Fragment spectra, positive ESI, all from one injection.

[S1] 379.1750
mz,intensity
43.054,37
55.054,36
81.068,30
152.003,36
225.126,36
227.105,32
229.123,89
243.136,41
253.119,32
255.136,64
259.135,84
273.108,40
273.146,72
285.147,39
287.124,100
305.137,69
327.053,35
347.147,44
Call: C20H27O7+; most likely C20H26O7 as [M+H]+. No structure assigned. Retention time: 1.5 min.

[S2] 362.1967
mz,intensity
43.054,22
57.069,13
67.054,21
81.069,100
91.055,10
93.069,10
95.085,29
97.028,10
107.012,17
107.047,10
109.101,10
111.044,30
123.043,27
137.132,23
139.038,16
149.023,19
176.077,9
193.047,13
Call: Tentative composition C20H28NO5+. (p = 0.80). Retention time: 2.0 min.
Fragment ions: m/z 149.023 C8H5O3+ | m/z 139.038 C7H7O3+ | m/z 137.132 C10H17+ | m/z 123.043 C7H7O2+ | m/z 111.044 C6H7O2+ | m/z 109.101 C8H13+ | m/z 97.028 C5H5O2+ | m/z 95.085 C7H11+ | m/z 93.069 C7H9+ | m/z 91.055 C7H7+ | m/z 81.069 C6H9+ | m/z 67.054 C5H7+ | m/z 57.069 C4H9+ | m/z 43.054 C3H7+

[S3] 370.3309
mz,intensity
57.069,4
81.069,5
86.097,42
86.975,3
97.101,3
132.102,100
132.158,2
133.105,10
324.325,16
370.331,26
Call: Tentatively Leu-C16:0, CCCCCCCCCCCCCCCC(=O)NC(CC(C)C)C(=O)O or a related isomer (C22H43NO3, [M+H]+). Class: Carboxylic acids and derivatives. (p = 0.50). Retention time: 5.0 min.
Chance of each structure for C22H43NO3 [M+H]+: Leu-C16:0, CCCCCCCCCCCCCCCC(=O)NC(CC(C)C)C(=O)O (0.40) | N-Palmitoyl isoleucine, CCCCCCCCCCCCCCCC(=O)NC(C(=O)O)C(C)CC (0.15) | other (0.45)
Fragment ions: m/z 370.331 C22H44NO3+ (precursor) | m/z 324.325 C21H42NO+ | m/z 132.102 C6H14NO2+ | m/z 86.097 C5H12N+ | m/z 81.069 C6H9+

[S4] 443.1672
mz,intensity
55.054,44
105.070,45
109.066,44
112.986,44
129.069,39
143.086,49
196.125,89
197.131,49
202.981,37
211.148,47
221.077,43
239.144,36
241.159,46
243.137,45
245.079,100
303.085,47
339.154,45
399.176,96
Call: Precursor loses CO2 to 399.176. Small ions: 143.086 C11H11+, 129.069 C10H9+, 109.066 C7H9O+, 105.070 C8H9+, 55.054 C4H7+. Candidate ion formulas, none certain: C19H27N2O10+ (91% of fragment height). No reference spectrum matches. Retention time: 1.8 min.

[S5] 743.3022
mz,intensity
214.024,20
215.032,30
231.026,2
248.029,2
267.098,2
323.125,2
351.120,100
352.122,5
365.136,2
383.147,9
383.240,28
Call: The ion is C40H48NaO12+. This scan alone may not settle the call. (p = 0.96). Retention time: 2.1 min.
Fragment ions: m/z 215.032 C10H8NaO4+ | m/z 214.024 C10H7NaO4+•

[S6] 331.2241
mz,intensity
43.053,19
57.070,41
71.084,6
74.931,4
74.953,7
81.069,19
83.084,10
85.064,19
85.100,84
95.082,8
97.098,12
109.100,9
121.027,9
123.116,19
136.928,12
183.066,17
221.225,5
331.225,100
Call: Tentative composition C19H32NaO3+. Another ion of the same compound would help confirm this. (p = 0.86). Retention time: 4.3 min.
Fragment ions: m/z 331.225 C19H32NaO3+ (precursor) | m/z 221.225 C16H29+ | m/z 123.116 C9H15+ | m/z 121.027 C7H5O2+ | m/z 109.100 C8H13+ | m/z 85.100 C6H13+ | m/z 85.064 C5H9O+ | m/z 81.069 C6H9+ | m/z 71.084 C5H11+ | m/z 57.070 C4H9+ | m/z 43.053 C3H7+

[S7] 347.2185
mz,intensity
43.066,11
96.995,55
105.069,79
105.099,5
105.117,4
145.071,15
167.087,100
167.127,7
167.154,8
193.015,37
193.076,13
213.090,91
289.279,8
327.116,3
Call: Tentative composition C19H32NaO4+. Another ion of the same compound would help confirm this. Some main peaks are unassigned, so the spectrum may be mixed. Retention time: 3.9 min.

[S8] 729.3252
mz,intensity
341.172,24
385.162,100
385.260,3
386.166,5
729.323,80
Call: Candidate ion formulas, none certain: C42H49O11+ (100% of fragment height). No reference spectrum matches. Retention time: 3.8 min.

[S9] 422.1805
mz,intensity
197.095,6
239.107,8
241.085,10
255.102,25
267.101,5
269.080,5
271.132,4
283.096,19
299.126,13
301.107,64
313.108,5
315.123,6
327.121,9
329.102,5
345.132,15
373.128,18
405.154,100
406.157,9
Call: Tentative composition C21H28NO8+. (p = 0.57). Retention time: 2.0 min.
Fragment ions: m/z 405.154 C21H25O8+ | m/z 373.128 C20H21O7+ | m/z 345.132 C19H21O6+ | m/z 329.102 C18H17O6+ | m/z 327.121 C19H19O5+ | m/z 315.123 C18H19O5+ | m/z 313.108 C18H17O5+ | m/z 301.107 C17H17O5+ | m/z 299.126 C18H19O4+ | m/z 271.132 C17H19O3+ | m/z 255.102 C16H15O3+ | m/z 241.085 C15H13O3+ | m/z 239.107 C16H15O2+ | m/z 197.095 C14H13O+

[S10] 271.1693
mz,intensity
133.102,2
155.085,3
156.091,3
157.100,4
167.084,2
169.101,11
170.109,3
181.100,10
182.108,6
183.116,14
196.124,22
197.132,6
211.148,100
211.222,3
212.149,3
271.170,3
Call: Tentative composition C18H23O2+. (p = 0.66). Retention time: 1.9 min.
Fragment ions: m/z 271.170 C18H23O2+ (precursor) | m/z 211.148 C16H19+ | m/z 197.132 C15H17+ | m/z 196.124 C15H16+• | m/z 183.116 C14H15+ | m/z 181.100 C14H13+ | m/z 169.101 C13H13+ | m/z 157.100 C12H13+

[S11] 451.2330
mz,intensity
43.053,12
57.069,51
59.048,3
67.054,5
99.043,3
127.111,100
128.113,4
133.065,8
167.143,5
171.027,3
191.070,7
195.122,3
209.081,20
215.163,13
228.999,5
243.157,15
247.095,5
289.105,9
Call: Candidate ion formulas, none certain: C24H35O8+ (89% of fragment height); C23H36N2O5P+ (89% of fragment height). If right, neutral C24H34O8, [M+H]+. Assuming C24H35O8+: main product ions: 289.105 C16H17O5+, 247.095 C14H15O4+, 243.157 C13H23O4+, 228.999 C8H5O8+, 215.163 C12H23O3+, 209.081 C11H13O4+, 191.070 C11H11O3+, 167.143 C11H19O+, 133.065 C9H9O+, 127.111 C8H15O+, 67.054 C5H7+, 57.069 C4H9+, 43.053 C3H7+. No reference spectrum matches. Retention time: 4.6 min.

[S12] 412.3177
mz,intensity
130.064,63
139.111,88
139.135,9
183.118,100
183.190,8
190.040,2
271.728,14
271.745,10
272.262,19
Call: The ion is C25H43NNaO2+. Another ion of the same compound would help confirm this. (p = 0.94). Retention time: 5.1 min.
Fragment ions: m/z 139.111 C9H15O+ | m/z 130.064 C9H8N+

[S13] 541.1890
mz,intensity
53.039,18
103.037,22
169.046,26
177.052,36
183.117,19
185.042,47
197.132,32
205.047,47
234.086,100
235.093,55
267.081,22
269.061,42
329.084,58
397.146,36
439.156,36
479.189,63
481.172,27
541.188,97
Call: Tentative composition C23H34NaO13+. (p = 0.61). Retention time: 1.4 min.
Fragment ions: m/z 541.188 C23H34NaO13+ (precursor) | m/z 481.172 C23H29O11+ | m/z 479.189 C22H32NaO10+ | m/z 235.093 C11H16NaO4+ | m/z 234.086 C11H15NaO4+• | m/z 205.047 C9H10NaO4+ | m/z 197.132 C15H17+ | m/z 185.042 C6H10NaO5+ | m/z 183.117 C14H15+ | m/z 177.052 C8H10NaO3+ | m/z 169.046 C6H10NaO4+ | m/z 53.039 C4H5+

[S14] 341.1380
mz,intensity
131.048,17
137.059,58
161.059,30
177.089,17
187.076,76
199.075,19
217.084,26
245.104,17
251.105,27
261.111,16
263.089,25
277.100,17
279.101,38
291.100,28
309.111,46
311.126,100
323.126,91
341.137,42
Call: Precursor loses H2O to 323.126, CH2O to 311.126, CH4O to 309.111, C6H6 to 263.089. No formula scored well. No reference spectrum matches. Retention time: 1.4 min.

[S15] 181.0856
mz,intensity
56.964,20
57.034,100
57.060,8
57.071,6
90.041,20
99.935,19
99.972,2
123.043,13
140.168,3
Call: C10H13O3+; most likely C10H12O3 as [M+H]+. No structure assigned. (p = 0.89). Retention time: 4.0 min.
Chance of each structure for C10H12O3 [M+H]+: CCC(=O)c1ccc(O)c(OC)c1 (0.36) | 2-Phenyl-1,3-dioxan-5-ol, OC1COC(c2ccccc2)OC1 (0.25) | 2-Phenyl-1,3-dioxolane-4-methanol, OCC1COC(c2ccccc2)O1 (0.10) | other (0.29)
Fragment ions: m/z 123.043 C7H7O2+ | m/z 57.071 C4H9+ | m/z 57.034 C3H5O+

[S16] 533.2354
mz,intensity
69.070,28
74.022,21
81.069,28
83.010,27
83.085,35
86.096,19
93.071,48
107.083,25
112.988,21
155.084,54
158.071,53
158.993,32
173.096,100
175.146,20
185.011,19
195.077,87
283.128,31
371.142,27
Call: Small ions: 86.096 C5H12N+, 83.085 C6H11+, 81.069 C6H9+, 69.070 C5H9+. No formula scored well. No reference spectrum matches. Retention time: 2.7 min.

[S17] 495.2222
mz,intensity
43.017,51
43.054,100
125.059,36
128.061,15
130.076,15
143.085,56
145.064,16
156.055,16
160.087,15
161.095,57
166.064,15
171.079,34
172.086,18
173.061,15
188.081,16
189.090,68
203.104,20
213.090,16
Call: Tentative composition C25H35O10+. (p = 0.68). Retention time: 3.0 min.
Fragment ions: m/z 213.090 C14H13O2+ | m/z 189.090 C12H13O2+ | m/z 171.079 C12H11O+ | m/z 161.095 C11H13O+ | m/z 160.087 C11H12O+• | m/z 156.055 C11H8O+• | m/z 145.064 C10H9O+ | m/z 143.085 C11H11+ | m/z 128.061 C10H8+• | m/z 125.059 C7H9O2+ | m/z 43.054 C3H7+ | m/z 43.017 C2H3O+

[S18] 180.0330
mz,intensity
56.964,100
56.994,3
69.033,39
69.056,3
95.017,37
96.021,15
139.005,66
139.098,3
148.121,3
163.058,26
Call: Tentative composition C5H10NO4S+. (p = 0.72). Retention time: 3.7 min.
Fragment ions: m/z 139.005 C3H7O4S+ | m/z 95.017 C2H7O2S+ | m/z 69.033 C4H5O+

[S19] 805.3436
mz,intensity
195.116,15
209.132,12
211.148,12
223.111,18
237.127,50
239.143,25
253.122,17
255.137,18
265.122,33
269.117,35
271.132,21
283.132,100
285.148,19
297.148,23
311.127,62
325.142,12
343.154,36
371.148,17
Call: C44H53O14+; most likely C22H26O7 as [2M+H]+. No structure assigned. Another ion of the same compound would help confirm this. (p = 0.80). Retention time: 2.3 min.
Fragment ions: m/z 371.148 C21H23O6+ | m/z 343.154 C20H23O5+ | m/z 325.142 C20H21O4+ | m/z 311.127 C19H19O4+ | m/z 297.148 C19H21O3+ | m/z 285.148 C18H21O3+ | m/z 283.132 C18H19O3+ | m/z 271.132 C17H19O3+ | m/z 269.117 C17H17O3+ | m/z 265.122 C18H17O2+ | m/z 255.137 C17H19O2+ | m/z 253.122 C17H17O2+ | m/z 239.143 C17H19O+ | m/z 237.127 C17H17O+ | m/z 223.111 C16H15O+ | m/z 211.148 C16H19+ | m/z 209.132 C16H17+ | m/z 195.116 C15H15+

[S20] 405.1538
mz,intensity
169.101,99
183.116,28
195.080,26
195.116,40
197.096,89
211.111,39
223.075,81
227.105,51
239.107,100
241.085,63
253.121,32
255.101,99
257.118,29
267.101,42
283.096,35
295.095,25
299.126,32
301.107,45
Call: C21H25O8+; most likely C21H24O8 as [M+H]+. No structure assigned. (p = 0.81). Retention time: 2.0 min.
Fragment ions: m/z 301.107 C17H17O5+ | m/z 299.126 C18H19O4+ | m/z 295.095 C18H15O4+ | m/z 283.096 C17H15O4+ | m/z 267.101 C17H15O3+ | m/z 257.118 C16H17O3+ | m/z 255.101 C16H15O3+ | m/z 253.121 C17H17O2+ | m/z 241.085 C15H13O3+ | m/z 239.107 C16H15O2+ | m/z 227.105 C15H15O2+ | m/z 223.075 C15H11O2+ | m/z 211.111 C15H15O+ | m/z 197.096 C14H13O+ | m/z 195.116 C15H15+ | m/z 195.080 C14H11O+ | m/z 183.116 C14H15+ | m/z 169.101 C13H13+

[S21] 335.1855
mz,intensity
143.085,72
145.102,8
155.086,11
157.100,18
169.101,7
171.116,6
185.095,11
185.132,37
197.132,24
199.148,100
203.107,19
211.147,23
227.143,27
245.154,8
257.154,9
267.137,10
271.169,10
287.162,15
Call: C19H27O5+; most likely C19H26O5 as [M+H]+. No structure assigned. (p = 0.85). Retention time: 1.6 min.
Fragment ions: m/z 287.162 C18H23O3+ | m/z 271.169 C18H23O2+ | m/z 267.137 C18H19O2+ | m/z 257.154 C17H21O2+ | m/z 245.154 C16H21O2+ | m/z 227.143 C16H19O+ | m/z 211.147 C16H19+ | m/z 203.107 C13H15O2+ | m/z 199.148 C15H19+ | m/z 197.132 C15H17+ | m/z 185.132 C14H17+ | m/z 185.095 C13H13O+ | m/z 171.116 C13H15+ | m/z 169.101 C13H13+ | m/z 157.100 C12H13+ | m/z 155.086 C12H11+ | m/z 145.102 C11H13+ | m/z 143.085 C11H11+

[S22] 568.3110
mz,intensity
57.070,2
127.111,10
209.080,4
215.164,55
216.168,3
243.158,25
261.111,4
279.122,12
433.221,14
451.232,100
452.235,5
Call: Tentative composition C29H46NO10+. (p = 0.69). Retention time: 4.5 min.
Chance of each structure for C29H42O10 [M+NH4]+: Neohelmanthicin B, CC=C(C)C(=O)OC(c1cc(OC)c2c(c1)OCO2)C(C)OC(=O)C(C)(O)C(C)OC(=O)CCCCCCC (0.39) | other (0.61)
Fragment ions: m/z 451.232 C24H35O8+ | m/z 433.221 C24H33O7+ | m/z 279.122 C15H19O5+ | m/z 243.158 C13H23O4+ | m/z 215.164 C12H23O3+ | m/z 209.080 C11H13O4+ | m/z 127.111 C8H15O+

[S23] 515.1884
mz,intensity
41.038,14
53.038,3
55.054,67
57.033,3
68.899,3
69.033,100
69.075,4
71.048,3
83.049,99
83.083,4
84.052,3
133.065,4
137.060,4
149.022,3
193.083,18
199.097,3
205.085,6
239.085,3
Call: C25H32NaO10+; most likely C25H32O10 as [M+Na]+. No structure assigned. This scan alone may not settle the call. (p = 0.90). Retention time: 3.0 min.
Fragment ions: m/z 205.085 C12H13O3+ | m/z 193.083 C9H14NaO3+ | m/z 137.060 C8H9O2+ | m/z 133.065 C9H9O+ | m/z 83.049 C5H7O+ | m/z 69.033 C4H5O+ | m/z 55.054 C4H7+ | m/z 41.038 C3H5+

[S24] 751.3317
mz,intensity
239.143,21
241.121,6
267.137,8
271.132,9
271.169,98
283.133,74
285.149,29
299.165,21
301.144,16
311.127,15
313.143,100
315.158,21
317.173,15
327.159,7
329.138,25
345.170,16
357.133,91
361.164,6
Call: Candidate ion formulas, none certain: C41H51O13+ (98% of fragment height). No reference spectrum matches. Retention time: 3.5 min.

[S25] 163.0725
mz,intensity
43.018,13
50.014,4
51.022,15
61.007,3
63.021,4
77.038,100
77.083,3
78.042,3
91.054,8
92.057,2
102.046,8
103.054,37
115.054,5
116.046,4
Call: Tentative composition C10H11O2+. (p = 0.69). Retention time: 1.4 min.
Fragment ions: m/z 115.054 C9H7+ | m/z 103.054 C8H7+ | m/z 91.054 C7H7+ | m/z 77.038 C6H5+ | m/z 51.022 C4H3+ | m/z 43.018 C2H3O+

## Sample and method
Sample origin: Thapsia garganica
Preparation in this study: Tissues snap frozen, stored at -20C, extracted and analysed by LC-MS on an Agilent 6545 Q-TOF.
Data set: Thapsia Chemical Defense
Tags: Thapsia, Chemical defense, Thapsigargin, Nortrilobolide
